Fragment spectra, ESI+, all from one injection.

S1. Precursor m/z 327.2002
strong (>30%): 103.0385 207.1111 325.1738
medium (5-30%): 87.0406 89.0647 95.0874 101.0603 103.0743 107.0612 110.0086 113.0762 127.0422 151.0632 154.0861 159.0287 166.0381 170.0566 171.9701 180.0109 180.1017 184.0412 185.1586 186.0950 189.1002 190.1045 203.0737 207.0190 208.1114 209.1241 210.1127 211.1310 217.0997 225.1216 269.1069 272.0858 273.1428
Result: Low-mass fragments fit 103.0385 C4H7O3+. Retention 2.1 min.

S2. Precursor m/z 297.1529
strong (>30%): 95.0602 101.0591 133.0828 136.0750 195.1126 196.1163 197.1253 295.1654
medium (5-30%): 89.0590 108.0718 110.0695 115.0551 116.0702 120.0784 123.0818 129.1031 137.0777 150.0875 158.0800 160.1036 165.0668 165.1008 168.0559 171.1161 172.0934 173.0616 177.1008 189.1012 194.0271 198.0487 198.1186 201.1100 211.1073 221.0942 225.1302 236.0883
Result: Low-mass fragments fit 116.0702 C5H10NO2+, 95.0602 C5H7N2+, 89.0590 C4H9O2+. Often a marker: 89.0590 (polyethylene glycol unit); isomers are possible. Retention 2.2 min.

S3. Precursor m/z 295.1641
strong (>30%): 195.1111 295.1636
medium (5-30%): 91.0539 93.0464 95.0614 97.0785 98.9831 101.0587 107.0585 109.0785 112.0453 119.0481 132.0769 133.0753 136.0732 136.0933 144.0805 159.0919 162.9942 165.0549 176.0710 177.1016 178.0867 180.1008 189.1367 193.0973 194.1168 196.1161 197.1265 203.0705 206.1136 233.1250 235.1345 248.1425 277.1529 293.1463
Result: Likely formula C15H22N2O4 ([M+H]+, ion C15H23N2O4+). Confidence 0.85. Retention 2.3 min.
Peak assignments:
- 91.0539: C7H7+
- 101.0587: C5H9O2+
- 119.0481: C8H7O+
- 133.0753: C8H9N2+
- 144.0805: C10H10N+
- 159.0919: C10H11N2+
- 165.0549: C9H9O3+
- 177.1016: C10H13N2O+
- 180.1008: C10H14NO2+
- 189.1367: C12H17N2+
- 193.0973: C10H13N2O2+
- 194.1168: C11H16NO2+
- 195.1111: C10H15N2O2+
- 197.1265: C10H17N2O2+ loss of C5H6O2
- 203.0705: C12H11O3+ loss of C3H12N2O
- 277.1529: C15H21N2O3+ loss of H2O
- 295.1636: C15H23N2O4+ precursor

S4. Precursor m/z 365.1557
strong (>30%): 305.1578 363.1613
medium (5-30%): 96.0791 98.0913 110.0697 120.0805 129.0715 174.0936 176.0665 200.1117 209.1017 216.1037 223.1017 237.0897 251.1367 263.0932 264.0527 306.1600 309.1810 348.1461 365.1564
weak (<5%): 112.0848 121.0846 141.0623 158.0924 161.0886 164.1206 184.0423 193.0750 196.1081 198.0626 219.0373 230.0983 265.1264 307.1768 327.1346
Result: Best ion formula, uncertain: C14H30KO8+. Another ion of the same compound would help confirm this. Some main peaks are unassigned, so the spectrum may be mixed. Retention 2.3 min.

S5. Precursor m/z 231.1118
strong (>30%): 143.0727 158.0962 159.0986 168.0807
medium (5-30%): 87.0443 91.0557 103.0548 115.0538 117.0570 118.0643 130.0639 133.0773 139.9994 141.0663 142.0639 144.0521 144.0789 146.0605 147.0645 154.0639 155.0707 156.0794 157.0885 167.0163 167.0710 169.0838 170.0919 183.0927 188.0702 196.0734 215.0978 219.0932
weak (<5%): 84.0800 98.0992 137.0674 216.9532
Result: [M+H]+ of C13H14N2O2, probably Tetrahydroharman-3-carboxylic acid, CC1NC(C(=O)O)Cc2c1[nH]c1ccccc21. Confidence 0.71. Retention 2.4 min.
Structure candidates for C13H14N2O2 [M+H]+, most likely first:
- Tetrahydroharman-3-carboxylic acid, CC1NC(C(=O)O)Cc2c1[nH]c1ccccc21: 0.71
- CC1c2c([nH]c3ccccc23)CNC1C(=O)O: 0.04
- other: 0.25
Peak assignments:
- 84.0800: C5H10N+
- 87.0443: C4H7O2+
- 115.0538: C9H7+
- 118.0643: C8H8N+
- 130.0639: C9H8N+ indolylmethyl (quinolinium)
- 141.0663: C6H9N2O2+ loss of C7H6
- 142.0639: C10H8N+ loss of C3H7NO2
- 143.0727: C10H9N+•
- 154.0639: C11H8N+ loss of C2H7NO2
- 156.0794: C11H10N+ loss of C2H5NO2
- 157.0885: C11H11N+•
- 158.0962: C11H12N+ loss of C2H3NO2
- 168.0807: C12H10N+ loss of CH5NO2
- 188.0702: C11H10NO2+ loss of C2H5N

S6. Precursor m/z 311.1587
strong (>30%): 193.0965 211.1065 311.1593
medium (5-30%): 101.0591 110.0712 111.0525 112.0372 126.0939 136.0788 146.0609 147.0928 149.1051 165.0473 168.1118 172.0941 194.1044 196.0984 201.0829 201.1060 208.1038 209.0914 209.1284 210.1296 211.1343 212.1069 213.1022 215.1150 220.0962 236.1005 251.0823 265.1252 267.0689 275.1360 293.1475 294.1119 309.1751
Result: Mass differences fit H2O to 293.1475, C3H9NO2 to 220.0962, C6H10O5 to 149.1051. Formula candidates: C15H23N2O5+, score 0.79. Top candidate: [M+H]+ of C15H22N2O5. Assuming C15H23N2O5+: peaks explained: 293.1475 C15H21N2O4+, 220.0962 C12H14NO3+, 213.1022 C13H13N2O+, 211.1065 C10H15N2O3+, 209.1284 C11H17N2O2+, 209.0914 C10H13N2O3+, 193.0965 C10H13N2O2+, 101.0591 C5H9O2+. Retention 2.4 min.

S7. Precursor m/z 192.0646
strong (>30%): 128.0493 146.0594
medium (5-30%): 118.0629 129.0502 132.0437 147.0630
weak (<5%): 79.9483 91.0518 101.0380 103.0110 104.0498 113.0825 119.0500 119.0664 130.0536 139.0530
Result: The ion is C10H10NO3+. This scan alone may not settle the call. Confidence 0.98. Retention 2.5 min.
Structure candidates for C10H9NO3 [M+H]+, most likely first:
- (2-oxo-2,3-dihydro-1H-indol-3-yl)acetic acid, O=C(O)CC1C(O)=Nc2ccccc21: 0.10
- other: 0.90
Peak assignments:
- 128.0493: C9H6N+ loss of CH2O2 + H2O
- 132.0437: C8H6NO+ loss of C2H4O2
- 146.0594: C9H8NO+ loss of CH2O2

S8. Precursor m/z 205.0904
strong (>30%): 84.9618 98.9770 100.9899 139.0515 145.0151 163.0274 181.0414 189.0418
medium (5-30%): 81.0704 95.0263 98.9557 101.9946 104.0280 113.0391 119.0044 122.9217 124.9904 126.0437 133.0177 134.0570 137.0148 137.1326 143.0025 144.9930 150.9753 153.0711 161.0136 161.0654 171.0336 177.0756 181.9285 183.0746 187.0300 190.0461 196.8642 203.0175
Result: Low-mass fragments fit 81.0704 C6H9+. Retention 2.7 min.

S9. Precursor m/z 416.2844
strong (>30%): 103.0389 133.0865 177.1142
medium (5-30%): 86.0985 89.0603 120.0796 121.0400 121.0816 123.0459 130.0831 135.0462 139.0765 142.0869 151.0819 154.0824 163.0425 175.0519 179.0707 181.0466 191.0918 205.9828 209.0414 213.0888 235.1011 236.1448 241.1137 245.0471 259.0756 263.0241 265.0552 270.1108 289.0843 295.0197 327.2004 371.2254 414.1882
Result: Mass differences fit C2H7N to 371.2254. Low-mass fragments fit 120.0796 C8H10N+, 103.0389 C4H7O3+, 89.0603 C4H9O2+. Often a marker: 89.0603 (polyethylene glycol unit); isomers are possible. Retention 2.7 min.

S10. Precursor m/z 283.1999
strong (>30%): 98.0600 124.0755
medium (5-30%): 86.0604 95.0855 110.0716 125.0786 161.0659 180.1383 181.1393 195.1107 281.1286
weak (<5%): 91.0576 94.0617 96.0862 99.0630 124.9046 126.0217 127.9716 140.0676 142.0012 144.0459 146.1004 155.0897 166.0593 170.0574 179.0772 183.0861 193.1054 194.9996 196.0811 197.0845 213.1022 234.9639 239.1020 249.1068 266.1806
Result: Best ion formula, uncertain: C15H27N2O3+. Confidence 0.55. Retention 2.8 min.
Structure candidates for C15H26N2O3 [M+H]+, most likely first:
- Cadiamine, OCC1CC(C2CCCC(O)=N2)CN2CCC(O)CC12: 0.15
- other: 0.85
Peak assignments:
- 86.0604: C4H8NO+
- 95.0855: C7H11+
- 98.0600: C5H8NO+
- 124.0755: C7H10NO+
- 180.1383: C11H18NO+

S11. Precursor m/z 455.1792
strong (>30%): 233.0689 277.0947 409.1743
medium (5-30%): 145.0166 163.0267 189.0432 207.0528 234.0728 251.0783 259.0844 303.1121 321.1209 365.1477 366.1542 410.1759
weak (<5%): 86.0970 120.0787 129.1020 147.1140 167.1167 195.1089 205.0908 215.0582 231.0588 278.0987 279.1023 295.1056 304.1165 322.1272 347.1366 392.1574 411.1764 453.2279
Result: Likely metal adduct ion. Confidence 0.56. Retention 2.8 min.

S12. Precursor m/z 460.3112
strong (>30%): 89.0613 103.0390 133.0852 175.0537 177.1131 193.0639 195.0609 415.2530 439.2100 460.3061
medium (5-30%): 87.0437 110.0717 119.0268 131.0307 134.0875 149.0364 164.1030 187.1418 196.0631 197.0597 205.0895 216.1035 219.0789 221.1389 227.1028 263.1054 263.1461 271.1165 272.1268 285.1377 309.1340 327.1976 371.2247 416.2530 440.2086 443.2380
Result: Mass differences fit C2H7N to 415.2530. Low-mass fragments fit 103.0390 C4H7O3+, 87.0437 C4H7O2+. Retention 3.0 min.

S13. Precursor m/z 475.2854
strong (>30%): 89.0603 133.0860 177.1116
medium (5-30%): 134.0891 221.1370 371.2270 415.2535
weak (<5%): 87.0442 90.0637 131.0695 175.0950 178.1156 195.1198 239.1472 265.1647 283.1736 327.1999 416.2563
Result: [M+NH4]+ of C19H39NO11, probably NC(=O)OCCOCCOCCOCCOCCOCCOCCOCCOCCO. Confidence 0.72. Retention 3.0 min.
Structure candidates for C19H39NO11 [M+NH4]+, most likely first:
- NC(=O)OCCOCCOCCOCCOCCOCCOCCOCCOCCO: 0.72
- other: 0.28
Peak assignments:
- 89.0603: C4H9O2+ from *CCOCCO
- 133.0860: C6H13O3+ from *CCOCCOCCO
- 177.1116: C8H17O4+ from *CCOCCOCCOCCO
- 221.1370: C10H21O5+ from *CCOCCOCCOCCOCCO
- 371.2270: C16H35O9+ from *OCCOCCOCCOCCOCCOCCOCCOCCO
- 415.2535: C18H39O10+ from *OCCOCCOCCOCCOCCOCCOCCOCCOCCO

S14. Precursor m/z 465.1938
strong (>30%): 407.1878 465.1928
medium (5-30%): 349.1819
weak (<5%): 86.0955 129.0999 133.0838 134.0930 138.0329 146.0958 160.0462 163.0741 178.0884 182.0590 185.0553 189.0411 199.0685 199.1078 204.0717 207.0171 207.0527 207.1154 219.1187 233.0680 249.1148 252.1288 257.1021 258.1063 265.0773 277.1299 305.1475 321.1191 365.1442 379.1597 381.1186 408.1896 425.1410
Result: Low-mass fragments fit 146.0958 C10H12N+, 86.0955 C5H12N+. Retention 3.0 min.

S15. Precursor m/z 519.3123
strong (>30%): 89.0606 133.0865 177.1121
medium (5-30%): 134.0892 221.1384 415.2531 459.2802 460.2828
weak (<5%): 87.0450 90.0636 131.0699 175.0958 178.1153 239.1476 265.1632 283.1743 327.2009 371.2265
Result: Likely formula C21H43NO12 ([M+NH4]+, ion C21H47N2O12+). Retention 3.1 min.

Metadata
Organism or sample type: Homo sapiens
MS platform: maXis (Bruker Daltonics maXis series)
Preparation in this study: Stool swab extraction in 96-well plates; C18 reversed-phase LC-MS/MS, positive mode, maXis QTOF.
Run details: material: human stool; dose: dilution factor 10
Title: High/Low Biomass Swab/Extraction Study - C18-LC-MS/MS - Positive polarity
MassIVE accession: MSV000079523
